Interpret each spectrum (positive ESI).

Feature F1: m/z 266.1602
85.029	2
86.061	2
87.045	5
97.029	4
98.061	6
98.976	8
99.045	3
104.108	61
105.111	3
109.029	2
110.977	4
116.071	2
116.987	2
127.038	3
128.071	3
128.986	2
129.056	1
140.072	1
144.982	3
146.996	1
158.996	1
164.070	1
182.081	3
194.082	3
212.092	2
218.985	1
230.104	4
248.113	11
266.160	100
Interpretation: Tentatively C[N+](C)(C)CCOC1OC(CO)C(O)C(O)C1O or a related isomer (C11H24NO6, [M]+). Likely class: Organooxygen compounds. Retention 12 s.
Peak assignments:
87.045 = C4H7O2+ (loss of C7H17NO4)
97.029 = C5H5O2+ (loss of C6H19NO4)
98.061 = C5H8NO+ (loss of C6H16O5)
99.045 = C5H7O2+ (loss of C6H17NO4)
104.108 = C5H14NO+ (loss of C6H10O5)
128.071 = C6H10NO2+ (loss of C5H14O4)
266.160 = precursor
Structure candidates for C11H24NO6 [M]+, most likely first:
C[N+](C)(C)CCOC1OC(CO)C(O)C(O)C1O, p=0.60
C[N+](C)(C)CCOCC1OC(O)C(O)C(O)C1O, p=0.04
other, p=0.36

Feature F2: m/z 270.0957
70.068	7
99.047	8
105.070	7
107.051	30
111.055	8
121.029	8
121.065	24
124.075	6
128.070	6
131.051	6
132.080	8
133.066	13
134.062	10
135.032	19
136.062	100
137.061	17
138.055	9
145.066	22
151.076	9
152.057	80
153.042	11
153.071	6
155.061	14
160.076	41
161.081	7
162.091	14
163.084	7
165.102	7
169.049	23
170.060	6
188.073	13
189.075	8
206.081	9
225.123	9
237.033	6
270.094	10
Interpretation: Low-mass fragments fit 105.070 C8H9+. Retention 28 s.

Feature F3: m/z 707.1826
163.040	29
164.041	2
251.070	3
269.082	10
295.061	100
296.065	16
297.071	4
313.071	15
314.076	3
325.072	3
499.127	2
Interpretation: Ion formula probably C32H35O18+. Likely class: Aryltetralin lignans. Retention 142 s.
Peak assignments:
163.040 = C9H7O3+
269.082 = C16H13O4+
295.061 = C17H11O5+
313.071 = C17H13O6+

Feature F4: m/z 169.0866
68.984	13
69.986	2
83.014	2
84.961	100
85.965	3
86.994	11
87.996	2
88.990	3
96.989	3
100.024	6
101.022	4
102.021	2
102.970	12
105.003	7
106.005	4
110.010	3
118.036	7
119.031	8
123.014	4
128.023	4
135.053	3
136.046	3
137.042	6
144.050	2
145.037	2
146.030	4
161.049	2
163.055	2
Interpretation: Ion formula probably C9H13O3+. A better scan would help confirm this. Much of the strong signal is not assigned to this ion. Retention 11 s.

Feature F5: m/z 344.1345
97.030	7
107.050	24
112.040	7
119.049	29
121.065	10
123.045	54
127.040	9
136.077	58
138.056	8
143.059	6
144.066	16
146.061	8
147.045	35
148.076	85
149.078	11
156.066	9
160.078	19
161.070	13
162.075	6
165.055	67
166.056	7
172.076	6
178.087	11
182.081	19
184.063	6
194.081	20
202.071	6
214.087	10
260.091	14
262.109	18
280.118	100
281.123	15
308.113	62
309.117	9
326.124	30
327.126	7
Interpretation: Likely N-Fructosyl tyrosine, O=C(O)C(Cc1ccc(O)cc1)NCC1(O)OC(CO)C(O)C1O or a close isomer (C15H21NO8, [M+H]+). Likely class: Carboxylic acids and derivatives. Retention 21 s.
Peak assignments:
107.050 = C7H7O+
112.040 = C5H6NO2+
119.049 = C8H7O+
121.065 = C8H9O+
123.045 = C7H7O2+
127.040 = C6H7O3+
136.077 = C8H10NO+
138.056 = C7H8NO2+
144.066 = C6H10NO3+
146.061 = C9H8NO+ (loss of C6H14O7)
147.045 = C9H7O2+ (loss of C6H15NO6)
148.076 = C9H10NO+ (loss of C6H12O7)
156.066 = C7H10NO3+ (loss of C8H12O5)
160.078 = C10H10NO+ (loss of C5H12O7)
165.055 = C9H9O3+ (loss of C6H13NO5)
172.076 = C11H10NO+ (loss of C4H12O7)
178.087 = C10H12NO2+ (loss of C5H10O6)
194.081 = C10H12NO3+ (loss of C5H10O5)
202.071 = C8H12NO5+ (loss of C7H10O3)
214.087 = C13H12NO2+ (loss of C2H10O6)
260.091 = C11H16O7+•
262.109 = C14H16NO4+ (loss of CH6O4)
280.118 = C14H18NO5+ (loss of CH2O2 + H2O)
308.113 = C15H18NO6+ (loss of 2 H2O)
326.124 = C15H20NO7+ (loss of H2O)
Structure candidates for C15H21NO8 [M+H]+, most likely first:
N-(1-deoxy-fructopyranos-1-yl)-tyrosine betaine, O=C(O)C(Cc1ccc(O)cc1)NCC1(O)OCC(O)C(O)C1O, p=0.16
N-Fructosyl tyrosine, O=C(O)C(Cc1ccc(O)cc1)NCC1(O)OC(CO)C(O)C1O, p=0.16
O=C(O)C(Cc1ccc(O)cc1)NCC(=O)C(O)C(O)C(O)CO, p=0.04
other, p=0.64

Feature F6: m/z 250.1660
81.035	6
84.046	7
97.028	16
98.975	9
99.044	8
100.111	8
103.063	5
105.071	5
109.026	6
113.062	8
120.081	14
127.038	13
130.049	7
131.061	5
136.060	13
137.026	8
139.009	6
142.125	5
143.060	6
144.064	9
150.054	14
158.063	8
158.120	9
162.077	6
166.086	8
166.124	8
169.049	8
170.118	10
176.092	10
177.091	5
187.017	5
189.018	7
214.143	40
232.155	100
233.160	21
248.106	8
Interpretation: Ion formula probably C11H24NO5+. Retention 31 s.
Peak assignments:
97.028 = C5H5O2+ (loss of C6H19NO3)
99.044 = C5H7O2+ (loss of C6H17NO3)
105.071 = C8H9+ (loss of C3H15NO5)
120.081 = C8H10N+ (loss of C3H14O5)
136.060 = C4H10NO4+ (loss of C7H14O)
162.077 = C6H12NO4+ (loss of C5H12O)
166.124 = C10H16NO+ (loss of CH8O4)
170.118 = C9H16NO2+ (loss of C2H8O3)
232.155 = C11H22NO4+ (loss of H2O)

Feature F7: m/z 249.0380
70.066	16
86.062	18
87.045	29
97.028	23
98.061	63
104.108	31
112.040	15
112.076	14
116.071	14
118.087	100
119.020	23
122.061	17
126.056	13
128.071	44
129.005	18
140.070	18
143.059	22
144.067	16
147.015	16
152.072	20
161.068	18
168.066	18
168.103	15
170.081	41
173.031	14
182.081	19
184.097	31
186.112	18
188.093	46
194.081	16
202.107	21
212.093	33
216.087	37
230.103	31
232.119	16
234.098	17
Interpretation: Low-mass fragments fit 144.067 C6H10NO3+, 116.071 C5H10NO2+, 112.040 C5H6NO2+, 98.061 C5H8NO+, 87.045 C4H7O2+, 70.066 C4H8N+. Commonly read as 70.066 (proline immonium), though other structures fit. Retention 15 s.

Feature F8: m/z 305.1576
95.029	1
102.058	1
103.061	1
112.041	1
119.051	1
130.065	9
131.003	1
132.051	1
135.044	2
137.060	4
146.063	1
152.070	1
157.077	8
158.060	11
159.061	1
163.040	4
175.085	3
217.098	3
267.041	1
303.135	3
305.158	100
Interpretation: No annotation. Retention 146 s.

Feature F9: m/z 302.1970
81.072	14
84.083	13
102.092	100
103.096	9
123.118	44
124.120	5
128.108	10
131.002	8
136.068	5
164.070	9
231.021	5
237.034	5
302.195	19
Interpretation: Ion formula probably C15H28NO5+. A better scan would help confirm this. Retention 53 s.
Peak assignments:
102.092 = C5H12NO+
123.118 = C9H15+ (loss of C6H13NO5)
128.108 = C7H14NO+ (loss of C8H14O4)
302.195 = precursor

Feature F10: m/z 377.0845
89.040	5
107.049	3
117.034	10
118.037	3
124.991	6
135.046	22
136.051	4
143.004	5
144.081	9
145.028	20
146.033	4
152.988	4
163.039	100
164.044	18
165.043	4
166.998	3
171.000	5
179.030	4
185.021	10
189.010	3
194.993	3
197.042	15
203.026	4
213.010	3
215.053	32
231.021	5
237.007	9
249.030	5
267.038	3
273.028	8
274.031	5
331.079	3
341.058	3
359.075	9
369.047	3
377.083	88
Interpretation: Low-mass fragments fit 144.081 C10H10N+. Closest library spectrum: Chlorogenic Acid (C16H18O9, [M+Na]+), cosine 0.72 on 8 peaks; too weak to name it. Retention 146 s.

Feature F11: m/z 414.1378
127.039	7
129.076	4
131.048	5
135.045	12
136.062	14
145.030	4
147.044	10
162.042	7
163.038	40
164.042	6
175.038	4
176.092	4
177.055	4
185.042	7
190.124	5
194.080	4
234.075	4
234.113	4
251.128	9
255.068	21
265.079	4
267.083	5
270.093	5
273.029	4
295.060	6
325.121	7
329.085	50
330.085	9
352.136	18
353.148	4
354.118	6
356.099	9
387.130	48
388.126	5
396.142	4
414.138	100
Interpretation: Ion formula probably C16H25NNaO10+. This ion alone may not settle the call. Retention 153 s.
Peak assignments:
127.039 = C6H7O3+
131.048 = C7H8NaO+
135.045 = C8H7O2+
145.030 = C9H5O2+
162.042 = C5H8NO5+
163.038 = C7H8NaO3+
175.038 = C8H8NaO3+
176.092 = C7H14NO4+
177.055 = C10H9O3+
190.124 = C12H16NO+
194.080 = C8H13NNaO3+
234.075 = C10H13NNaO4+ (loss of C6H12O6)
234.113 = C13H16NO3+ (loss of C3H9NaO7)
251.128 = C12H20NaO4+ (loss of C4H5NO6)
255.068 = C15H11O4+ (loss of CH14NNaO6)
329.085 = C12H18NaO9+ (loss of C4H7NO)
354.118 = C14H21NNaO8+ (loss of C2H4O2)
387.130 = C15H24NaO10+ (loss of HCN)
414.138 = precursor

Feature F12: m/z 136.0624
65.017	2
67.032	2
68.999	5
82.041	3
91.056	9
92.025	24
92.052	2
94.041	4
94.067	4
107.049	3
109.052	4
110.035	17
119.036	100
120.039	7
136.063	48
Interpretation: Neutral losses: NH3 to 119.036. Tentative formulas, best first: C5H6N5+ 0.95. The first would be C5H5N5 as [M+H]+. If C5H6N5+: fragment formulas: 119.036 C5H3N4+, 94.041 C4H4N3+, 92.025 C4H2N3+. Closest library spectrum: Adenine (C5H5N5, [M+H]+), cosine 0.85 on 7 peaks; too weak to name it. Retention 19 s.

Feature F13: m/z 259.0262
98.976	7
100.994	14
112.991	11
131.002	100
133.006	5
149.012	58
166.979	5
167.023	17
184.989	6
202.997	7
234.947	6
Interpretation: Likely metal adduct ion. Retention 6 s.

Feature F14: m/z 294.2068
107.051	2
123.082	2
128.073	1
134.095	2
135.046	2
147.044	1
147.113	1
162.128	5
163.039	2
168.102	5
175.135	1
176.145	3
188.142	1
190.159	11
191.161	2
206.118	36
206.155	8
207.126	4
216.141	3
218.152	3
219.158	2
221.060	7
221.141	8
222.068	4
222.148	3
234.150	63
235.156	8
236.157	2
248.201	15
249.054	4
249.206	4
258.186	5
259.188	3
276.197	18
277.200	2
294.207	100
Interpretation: Neutral losses: H2O to 276.197, CH2O2 to 248.201. Retention 141 s.

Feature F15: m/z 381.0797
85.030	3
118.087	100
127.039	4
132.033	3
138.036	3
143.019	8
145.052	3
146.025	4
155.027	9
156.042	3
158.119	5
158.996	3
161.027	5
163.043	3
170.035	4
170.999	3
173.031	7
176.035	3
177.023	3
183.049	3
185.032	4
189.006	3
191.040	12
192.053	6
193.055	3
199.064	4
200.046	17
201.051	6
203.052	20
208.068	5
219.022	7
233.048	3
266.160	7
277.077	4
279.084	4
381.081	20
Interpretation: Low-mass fragments fit 158.119 C8H16NO2+, 118.087 C5H12NO2+. Retention 15 s.

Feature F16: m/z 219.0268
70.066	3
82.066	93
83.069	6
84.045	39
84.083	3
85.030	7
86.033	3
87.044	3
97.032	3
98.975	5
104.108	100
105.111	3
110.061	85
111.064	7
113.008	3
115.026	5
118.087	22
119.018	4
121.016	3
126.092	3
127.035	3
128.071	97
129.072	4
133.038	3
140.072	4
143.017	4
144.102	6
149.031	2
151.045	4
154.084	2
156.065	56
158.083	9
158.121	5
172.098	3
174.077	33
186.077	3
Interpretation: Likely inorganic or metal-containing ion. A better scan would help confirm this. Retention 16 s.

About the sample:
Sample origin: Ceratotherium simum simum
Acquired on: maXis
Study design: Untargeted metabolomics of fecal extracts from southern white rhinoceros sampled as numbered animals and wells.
This injection: material: feces; method: C18 RP-UHPLC, positive mode, Bruker maXis Impact; extract: methanol
Study: SD Zoo - TheWilds - Maxis
